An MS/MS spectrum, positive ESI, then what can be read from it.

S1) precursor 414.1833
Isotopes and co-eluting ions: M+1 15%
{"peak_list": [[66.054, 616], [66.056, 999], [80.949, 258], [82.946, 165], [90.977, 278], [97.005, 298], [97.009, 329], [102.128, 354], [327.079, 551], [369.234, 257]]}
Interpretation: Low-mass fragments fit 102.128 C6H16N+. Elutes at 4.1 min. CE 27.5.

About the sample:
Source: Homo sapiens
Acquired on: Thermo Q Exactive Orbitrap
Study design: Time-resolved lipidomics of human TERT-hWA adipocyte spheroids during adipogenic differentiation, sampled at days 0, 6, 12 and 19. Lipids were separated into ACN (polar) and hexane (neutral) phases and analysed by LC-MS/MS.
Extract: ACN phase
Time: day 6
Treatment: adipogenic differentiation cocktail
Material: Adipocyte spheroids
Method: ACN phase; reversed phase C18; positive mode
Strain: TERT-hWA
Dataset: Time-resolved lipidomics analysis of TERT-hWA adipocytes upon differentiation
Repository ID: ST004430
